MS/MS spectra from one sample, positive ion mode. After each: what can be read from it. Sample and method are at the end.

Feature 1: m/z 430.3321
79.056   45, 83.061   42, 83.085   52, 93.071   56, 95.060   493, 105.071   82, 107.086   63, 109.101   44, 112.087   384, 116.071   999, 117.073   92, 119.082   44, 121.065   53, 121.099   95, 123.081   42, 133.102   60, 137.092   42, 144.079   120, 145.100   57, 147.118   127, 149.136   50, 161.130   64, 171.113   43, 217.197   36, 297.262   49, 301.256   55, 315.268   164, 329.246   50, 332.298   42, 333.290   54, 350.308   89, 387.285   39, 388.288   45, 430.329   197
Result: The ion is C27H44NO3+. A better scan would help confirm this. (p = 0.93). RT 8.7 min.
Peak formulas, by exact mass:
- 83.085 C6H11+
- 93.071 C7H9+
- 107.086 C8H11+
- 109.101 C8H13+
- 116.071 C5H10NO2+
- 121.065 C8H9O+
- 123.081 C8H11O+
- 133.102 C10H13+
- 147.118 C11H15+
- 315.268 C22H35O+
- 350.308 C22H40NO2+
- 430.329 C27H44NO3+ precursor

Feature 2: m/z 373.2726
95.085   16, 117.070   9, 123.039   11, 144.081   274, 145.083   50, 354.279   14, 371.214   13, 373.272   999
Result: The ion is C22H38NaO3+. This ion alone may not settle the call. RT 8.5 min.

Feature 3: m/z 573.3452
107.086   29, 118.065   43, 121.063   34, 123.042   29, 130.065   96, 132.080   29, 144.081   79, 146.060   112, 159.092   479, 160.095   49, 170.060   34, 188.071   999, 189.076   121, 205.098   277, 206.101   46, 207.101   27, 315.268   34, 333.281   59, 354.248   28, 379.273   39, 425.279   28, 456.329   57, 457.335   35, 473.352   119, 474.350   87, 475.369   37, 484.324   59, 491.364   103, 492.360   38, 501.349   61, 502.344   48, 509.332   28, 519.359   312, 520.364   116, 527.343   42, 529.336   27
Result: Tentative composition C34H45N4O4+. (p = 0.60). RT 8.7 min.
Candidates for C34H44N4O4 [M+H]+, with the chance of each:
- CCCCCCCCCCCC(=O)NC(Cc1c[nH]c2ccccc12)C(=O)NC(Cc1c[nH]c2ccccc12)C(=O)O (0.37)
- something else (0.63)
Peak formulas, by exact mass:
- 118.065 C8H8N+
- 130.065 C9H8N+
- 146.060 C9H8NO+
- 159.092 C10H11N2+
- 188.071 C11H10NO2+
- 205.098 C11H13N2O2+
- 456.329 C32H42NO+
- 473.352 C32H45N2O+
- 474.350 C31H44N3O+
- 484.324 C33H42NO2+
- 501.349 C33H45N2O2+
- 502.344 C32H44N3O2+

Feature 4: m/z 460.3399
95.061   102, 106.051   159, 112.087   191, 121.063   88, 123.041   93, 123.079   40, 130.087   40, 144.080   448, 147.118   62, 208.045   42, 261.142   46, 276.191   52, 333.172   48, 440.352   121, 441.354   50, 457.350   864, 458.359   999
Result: Tentative composition C26H47NNaO4+. This ion alone may not settle the call. Some main peaks are unassigned, so the spectrum may be mixed. RT 8.7 min.

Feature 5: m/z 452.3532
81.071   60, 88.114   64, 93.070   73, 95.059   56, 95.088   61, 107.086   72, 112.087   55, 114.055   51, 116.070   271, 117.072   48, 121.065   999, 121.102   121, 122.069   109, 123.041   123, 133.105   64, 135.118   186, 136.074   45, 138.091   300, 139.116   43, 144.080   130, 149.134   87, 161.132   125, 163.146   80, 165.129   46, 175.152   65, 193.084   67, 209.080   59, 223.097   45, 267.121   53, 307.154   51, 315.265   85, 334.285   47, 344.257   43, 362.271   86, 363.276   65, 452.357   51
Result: Tentatively the lipid FA 22:4 amide of tyramine (C30H45NO2, [M+H]+). (p = 0.59). RT 8.7 min.
Peak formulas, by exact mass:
- 93.070 C7H9+
- 107.086 C8H11+
- 114.055 C5H8NO2+
- 116.070 C5H10NO2+
- 121.065 C8H9O+
- 121.102 C9H13+
- 135.118 C10H15+
- 138.091 C8H12NO+
- 149.134 C11H17+
- 161.132 C12H17+
- 165.129 C11H17O+
- 452.357 C30H46NO2+ precursor

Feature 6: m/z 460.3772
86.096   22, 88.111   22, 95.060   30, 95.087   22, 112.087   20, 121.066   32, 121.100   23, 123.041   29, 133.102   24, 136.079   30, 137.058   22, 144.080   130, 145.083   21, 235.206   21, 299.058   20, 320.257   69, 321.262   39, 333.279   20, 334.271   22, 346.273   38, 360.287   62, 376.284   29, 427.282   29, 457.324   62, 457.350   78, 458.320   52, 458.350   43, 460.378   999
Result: The ion is C27H51NNaO3+. This ion alone may not settle the call. RT 8.4 min.

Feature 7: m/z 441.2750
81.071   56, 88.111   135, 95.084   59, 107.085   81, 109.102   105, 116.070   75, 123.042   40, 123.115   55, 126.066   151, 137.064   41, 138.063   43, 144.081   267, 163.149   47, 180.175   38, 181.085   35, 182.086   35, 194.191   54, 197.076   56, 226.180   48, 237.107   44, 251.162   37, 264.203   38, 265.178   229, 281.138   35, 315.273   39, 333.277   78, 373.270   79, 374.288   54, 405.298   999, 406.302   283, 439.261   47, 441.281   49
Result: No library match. Formula: undetermined. Neutral losses: HCl to 405.298. Small ions: 126.066 C5H8N3O+, 109.102 C8H13+, 107.085 C8H11+, 81.071 C6H9+. RT 8.6 min.

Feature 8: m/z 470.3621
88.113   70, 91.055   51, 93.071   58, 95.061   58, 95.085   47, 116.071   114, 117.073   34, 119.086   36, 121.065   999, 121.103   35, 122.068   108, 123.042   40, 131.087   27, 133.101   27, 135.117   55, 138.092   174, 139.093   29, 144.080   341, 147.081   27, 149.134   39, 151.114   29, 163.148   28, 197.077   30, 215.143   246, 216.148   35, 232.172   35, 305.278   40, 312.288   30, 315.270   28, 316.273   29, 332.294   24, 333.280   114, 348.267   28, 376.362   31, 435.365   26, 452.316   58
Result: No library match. Formula: undetermined. Small ions: 138.092 C8H12NO+, 135.117 C10H15+, 121.065 C8H9O+, 116.071 C5H10NO2+, 95.061 C5H7N2+, 93.071 C7H9+. RT 8.8 min.

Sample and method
Acquired on: maXis
Sample: material: synthetic N-acyl amide mixture from C22:2 fatty acid; run type: standard; method: LC-MS/MS positive mode, maXis Q-ToF
Dataset: Synthetic mixtures of acyl amides
Accession: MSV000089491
